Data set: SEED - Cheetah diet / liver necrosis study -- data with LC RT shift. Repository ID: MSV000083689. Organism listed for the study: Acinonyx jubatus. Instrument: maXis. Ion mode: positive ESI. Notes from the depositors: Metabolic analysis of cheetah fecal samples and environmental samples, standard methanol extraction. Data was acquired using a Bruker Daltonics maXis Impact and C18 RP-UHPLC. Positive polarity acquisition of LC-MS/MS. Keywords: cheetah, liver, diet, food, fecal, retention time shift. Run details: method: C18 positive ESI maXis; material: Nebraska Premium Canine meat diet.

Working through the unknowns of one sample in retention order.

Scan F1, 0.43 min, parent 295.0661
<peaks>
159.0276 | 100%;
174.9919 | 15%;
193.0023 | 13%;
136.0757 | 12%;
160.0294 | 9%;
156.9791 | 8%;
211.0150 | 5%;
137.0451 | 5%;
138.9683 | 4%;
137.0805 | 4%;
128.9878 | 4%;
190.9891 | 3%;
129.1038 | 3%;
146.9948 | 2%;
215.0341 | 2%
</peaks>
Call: Likely Hypoxanthine, Oc1ncnc2nc[nH]c12 (C5H4N4O, [2M+Na]+). Another ion of the same compound would help confirm this.
Peaks:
137.0451 = C5H5N4O+
159.0276 = C5H4N4NaO+

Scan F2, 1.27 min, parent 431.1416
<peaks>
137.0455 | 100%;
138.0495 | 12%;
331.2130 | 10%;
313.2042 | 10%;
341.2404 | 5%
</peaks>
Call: Not annotated.

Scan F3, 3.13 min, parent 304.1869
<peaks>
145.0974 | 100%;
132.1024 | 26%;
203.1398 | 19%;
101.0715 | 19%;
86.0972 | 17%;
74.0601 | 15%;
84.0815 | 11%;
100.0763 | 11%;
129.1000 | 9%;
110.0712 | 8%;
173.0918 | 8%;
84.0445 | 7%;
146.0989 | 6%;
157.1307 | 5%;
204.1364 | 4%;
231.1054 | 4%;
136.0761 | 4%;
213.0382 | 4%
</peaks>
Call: Ion C13H26N3O5+, likely [M+H]+ of C13H25N3O5; structure open.
Chance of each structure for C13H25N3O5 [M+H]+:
Thr-Ala-Leu, CC(C)CC(NC(=O)C(C)NC(=O)C(N)C(C)O)C(=O)O: 10%
Thr-Ala-Ile, CCC(C)C(NC(=O)C(C)NC(=O)C(N)C(C)O)C(=O)O: 10%
not listed: 80%
Peaks:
74.0601 = C3H8NO+
84.0445 = C4H6NO+
84.0815 = C5H10N+
86.0972 = C5H12N+
100.0763 = C5H10NO+
101.0715 = C4H9N2O+
110.0712 = C5H8N3+
132.1024 = C6H14NO2+
145.0974 = C6H13N2O2+
173.0918 = C7H13N2O3+
203.1398 = C9H19N2O3+

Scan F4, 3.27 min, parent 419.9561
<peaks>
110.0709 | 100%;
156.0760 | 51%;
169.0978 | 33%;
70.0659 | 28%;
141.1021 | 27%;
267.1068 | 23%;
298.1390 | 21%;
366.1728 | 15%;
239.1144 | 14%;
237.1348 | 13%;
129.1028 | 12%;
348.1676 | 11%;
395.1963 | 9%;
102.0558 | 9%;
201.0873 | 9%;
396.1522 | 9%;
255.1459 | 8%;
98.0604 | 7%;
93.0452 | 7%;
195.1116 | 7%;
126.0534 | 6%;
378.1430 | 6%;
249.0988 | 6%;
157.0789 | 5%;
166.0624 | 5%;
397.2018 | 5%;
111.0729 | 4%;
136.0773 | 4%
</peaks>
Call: Small ions: 156.0760 C6H10N3O2+, 141.1021 C7H13N2O+, 129.1028 C6H13N2O+, 110.0709 C5H8N3+, 98.0604 C5H8NO+, 93.0452 C5H5N2+, 70.0659 C4H8N+. Often a marker: 110.0709 (histidine immonium), 70.0659 (proline immonium); isomers are possible.

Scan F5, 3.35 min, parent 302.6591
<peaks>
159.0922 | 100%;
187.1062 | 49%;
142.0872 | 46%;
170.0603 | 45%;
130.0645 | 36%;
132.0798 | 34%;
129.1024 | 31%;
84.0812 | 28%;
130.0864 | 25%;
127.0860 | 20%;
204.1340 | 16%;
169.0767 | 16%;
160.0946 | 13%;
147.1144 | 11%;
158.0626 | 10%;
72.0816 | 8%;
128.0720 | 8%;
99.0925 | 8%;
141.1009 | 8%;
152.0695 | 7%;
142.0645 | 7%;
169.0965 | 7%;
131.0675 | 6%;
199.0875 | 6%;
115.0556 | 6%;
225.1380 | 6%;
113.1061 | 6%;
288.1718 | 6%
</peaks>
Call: Small ions: 84.0812 C5H10N+. Often a marker: 84.0812 (lysine or pipecolate immonium); isomers are possible.

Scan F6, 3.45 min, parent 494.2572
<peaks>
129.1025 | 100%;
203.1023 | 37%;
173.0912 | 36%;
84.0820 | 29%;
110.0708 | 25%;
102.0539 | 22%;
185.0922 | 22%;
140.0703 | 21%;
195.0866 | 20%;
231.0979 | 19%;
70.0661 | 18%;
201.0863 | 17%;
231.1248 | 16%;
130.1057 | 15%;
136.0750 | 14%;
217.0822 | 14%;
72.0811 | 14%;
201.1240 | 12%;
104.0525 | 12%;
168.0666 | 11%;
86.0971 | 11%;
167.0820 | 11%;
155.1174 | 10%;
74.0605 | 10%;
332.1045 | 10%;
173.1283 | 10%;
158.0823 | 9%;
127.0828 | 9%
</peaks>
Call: Small ions: 173.0912 C7H13N2O3+, 129.1025 C6H13N2O+, 110.0708 C5H8N3+, 86.0971 C5H12N+, 74.0605 C3H8NO+, 72.0811 C4H10N+. Often a marker: 110.0708 (histidine immonium); isomers are possible.

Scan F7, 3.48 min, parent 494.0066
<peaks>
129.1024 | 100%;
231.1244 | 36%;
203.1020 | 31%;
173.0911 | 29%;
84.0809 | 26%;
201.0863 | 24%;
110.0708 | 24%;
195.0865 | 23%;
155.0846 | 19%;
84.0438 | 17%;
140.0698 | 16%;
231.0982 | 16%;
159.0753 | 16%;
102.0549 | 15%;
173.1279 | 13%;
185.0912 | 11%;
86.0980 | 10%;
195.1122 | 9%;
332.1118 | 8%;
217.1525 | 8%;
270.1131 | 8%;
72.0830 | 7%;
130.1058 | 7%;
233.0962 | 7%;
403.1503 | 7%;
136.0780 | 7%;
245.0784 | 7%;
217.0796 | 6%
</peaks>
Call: Small ions: 129.1024 C6H13N2O+, 110.0708 C5H8N3+, 102.0549 C4H8NO2+, 84.0809 C5H10N+, 84.0438 C4H6NO+. Often a marker: 110.0708 (histidine immonium), 84.0809 (lysine or pipecolate immonium), 84.0438 (glutamate or glutamine fragment); isomers are possible.

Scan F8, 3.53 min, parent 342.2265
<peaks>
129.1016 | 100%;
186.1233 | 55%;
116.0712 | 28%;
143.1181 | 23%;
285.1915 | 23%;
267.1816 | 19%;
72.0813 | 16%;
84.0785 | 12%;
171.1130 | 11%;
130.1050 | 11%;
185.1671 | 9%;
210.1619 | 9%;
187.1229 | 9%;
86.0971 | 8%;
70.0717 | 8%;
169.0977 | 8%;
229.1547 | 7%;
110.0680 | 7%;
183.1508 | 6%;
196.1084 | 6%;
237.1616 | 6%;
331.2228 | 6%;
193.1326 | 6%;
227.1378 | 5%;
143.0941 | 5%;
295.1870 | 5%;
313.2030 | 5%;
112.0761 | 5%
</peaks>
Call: Small ions: 143.1181 C7H15N2O+, 116.0712 C5H10NO2+, 86.0971 C5H12N+, 72.0813 C4H10N+.

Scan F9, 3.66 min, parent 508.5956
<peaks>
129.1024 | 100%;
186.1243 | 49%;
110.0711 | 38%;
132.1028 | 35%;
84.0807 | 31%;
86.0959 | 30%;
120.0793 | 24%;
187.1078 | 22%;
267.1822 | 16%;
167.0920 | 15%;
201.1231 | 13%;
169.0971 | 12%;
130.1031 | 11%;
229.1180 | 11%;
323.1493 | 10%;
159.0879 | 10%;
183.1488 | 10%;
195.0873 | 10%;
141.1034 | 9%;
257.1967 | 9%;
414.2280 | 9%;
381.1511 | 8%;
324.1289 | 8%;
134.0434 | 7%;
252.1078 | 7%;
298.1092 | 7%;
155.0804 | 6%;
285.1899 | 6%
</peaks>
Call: Small ions: 169.0971 C8H13N2O2+, 129.1024 C6H13N2O+, 110.0711 C5H8N3+, 86.0959 C5H12N+, 84.0807 C5H10N+. Often a marker: 110.0711 (histidine immonium), 86.0959 (leucine or isoleucine immonium), 84.0807 (lysine or pipecolate immonium); isomers are possible.

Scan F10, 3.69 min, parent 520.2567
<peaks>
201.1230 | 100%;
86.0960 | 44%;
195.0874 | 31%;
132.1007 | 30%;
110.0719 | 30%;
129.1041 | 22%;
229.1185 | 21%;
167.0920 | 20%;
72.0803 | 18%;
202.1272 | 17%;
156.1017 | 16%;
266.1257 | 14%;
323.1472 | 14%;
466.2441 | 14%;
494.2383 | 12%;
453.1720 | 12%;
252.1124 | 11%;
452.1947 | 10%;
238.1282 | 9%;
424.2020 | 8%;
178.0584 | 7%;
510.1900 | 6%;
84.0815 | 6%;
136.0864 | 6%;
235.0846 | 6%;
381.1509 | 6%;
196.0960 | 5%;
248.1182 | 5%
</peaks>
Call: Losses from the precursor: C5H8 to 452.1947. Small ions: 156.1017 C8H14NO2+, 136.0864 C7H10N3+, 86.0960 C5H12N+, 84.0815 C5H10N+, 72.0803 C4H10N+. Often a marker: 86.0960 (leucine or isoleucine immonium); isomers are possible.

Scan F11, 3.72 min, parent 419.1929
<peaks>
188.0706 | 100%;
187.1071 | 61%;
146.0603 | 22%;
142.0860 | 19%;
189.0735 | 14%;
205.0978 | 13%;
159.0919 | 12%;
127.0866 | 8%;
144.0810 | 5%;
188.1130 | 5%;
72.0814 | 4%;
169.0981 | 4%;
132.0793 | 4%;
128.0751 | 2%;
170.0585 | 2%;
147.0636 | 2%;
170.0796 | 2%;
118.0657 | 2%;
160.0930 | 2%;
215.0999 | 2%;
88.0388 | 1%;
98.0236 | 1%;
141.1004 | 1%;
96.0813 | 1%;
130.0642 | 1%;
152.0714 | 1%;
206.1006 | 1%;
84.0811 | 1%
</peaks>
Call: [M+H]+ of C20H26N4O6; probably CC(C)C(NC(=O)C(N)CC(=O)O)C(=O)NC(Cc1c[nH]c2ccccc12)C(=O)O or a near isomer.
Chance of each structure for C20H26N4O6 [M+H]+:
CC(C)C(NC(=O)C(N)CC(=O)O)C(=O)NC(Cc1c[nH]c2ccccc12)C(=O)O: 77%
not listed: 23%
Peaks:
72.0814 = C4H10N+
127.0866 = C6H11N2O+
142.0860 = C7H12NO2+
144.0810 = C10H10N+
146.0603 = C9H8NO+
159.0919 = C10H11N2+
187.1071 = C8H15N2O3+
188.0706 = C11H10NO2+
205.0978 = C11H13N2O2+

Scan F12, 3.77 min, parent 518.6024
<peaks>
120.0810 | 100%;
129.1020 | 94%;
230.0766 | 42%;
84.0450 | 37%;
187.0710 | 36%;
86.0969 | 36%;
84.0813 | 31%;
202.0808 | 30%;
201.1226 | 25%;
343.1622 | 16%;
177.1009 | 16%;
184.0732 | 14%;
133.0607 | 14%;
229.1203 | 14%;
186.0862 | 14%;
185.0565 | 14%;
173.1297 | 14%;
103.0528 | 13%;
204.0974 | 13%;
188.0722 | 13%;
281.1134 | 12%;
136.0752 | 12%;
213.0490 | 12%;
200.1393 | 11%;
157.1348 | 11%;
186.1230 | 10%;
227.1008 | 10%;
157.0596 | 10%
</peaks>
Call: Small ions: 120.0810 C8H10N+, 86.0969 C5H12N+, 84.0813 C5H10N+, 84.0450 C4H6NO+. Often a marker: 120.0810 (phenylalanine immonium), 84.0813 (lysine or pipecolate immonium), 84.0450 (glutamate or glutamine fragment); isomers are possible.

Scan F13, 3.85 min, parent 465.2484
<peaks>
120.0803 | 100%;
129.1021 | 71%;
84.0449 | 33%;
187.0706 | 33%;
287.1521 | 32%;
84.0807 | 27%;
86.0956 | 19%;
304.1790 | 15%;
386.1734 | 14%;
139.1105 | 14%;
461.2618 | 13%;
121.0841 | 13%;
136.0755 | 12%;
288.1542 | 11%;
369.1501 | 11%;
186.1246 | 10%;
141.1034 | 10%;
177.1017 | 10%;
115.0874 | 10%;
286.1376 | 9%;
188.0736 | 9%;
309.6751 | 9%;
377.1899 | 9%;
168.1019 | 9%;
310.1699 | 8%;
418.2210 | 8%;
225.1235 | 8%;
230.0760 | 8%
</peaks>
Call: Small ions: 136.0755 C8H10NO+, 129.1021 C6H13N2O+, 120.0803 C8H10N+, 86.0956 C5H12N+, 84.0807 C5H10N+, 84.0449 C4H6NO+. Often a marker: 120.0803 (phenylalanine immonium), 86.0956 (leucine or isoleucine immonium), 84.0807 (lysine or pipecolate immonium); isomers are possible.

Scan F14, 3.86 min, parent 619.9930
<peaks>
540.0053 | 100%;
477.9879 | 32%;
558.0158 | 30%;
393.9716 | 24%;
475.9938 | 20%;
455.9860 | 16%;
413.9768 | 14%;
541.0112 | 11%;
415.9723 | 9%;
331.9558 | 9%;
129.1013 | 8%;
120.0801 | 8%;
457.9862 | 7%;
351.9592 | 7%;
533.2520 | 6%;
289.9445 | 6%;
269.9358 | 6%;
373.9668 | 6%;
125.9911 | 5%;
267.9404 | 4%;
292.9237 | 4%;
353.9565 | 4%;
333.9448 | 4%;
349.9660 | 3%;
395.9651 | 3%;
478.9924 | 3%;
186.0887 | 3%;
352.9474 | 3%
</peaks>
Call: Reads as inorganic or metal-containing ion.

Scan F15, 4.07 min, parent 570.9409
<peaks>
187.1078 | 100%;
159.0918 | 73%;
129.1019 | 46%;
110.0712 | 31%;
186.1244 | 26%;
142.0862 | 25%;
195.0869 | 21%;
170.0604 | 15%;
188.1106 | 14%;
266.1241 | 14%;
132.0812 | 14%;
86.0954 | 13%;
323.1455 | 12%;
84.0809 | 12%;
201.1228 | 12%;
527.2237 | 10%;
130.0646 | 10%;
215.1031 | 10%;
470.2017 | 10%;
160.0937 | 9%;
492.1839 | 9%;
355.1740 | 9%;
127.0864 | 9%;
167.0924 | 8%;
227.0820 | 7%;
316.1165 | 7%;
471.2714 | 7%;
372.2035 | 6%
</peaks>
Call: Small ions: 159.0918 C10H11N2+, 142.0862 C7H12NO2+, 132.0812 C9H10N+, 130.0646 C9H8N+, 110.0712 C5H8N3+, 84.0809 C5H10N+. Often a marker: 159.0918 (tryptophan immonium), 110.0712 (histidine immonium); isomers are possible.
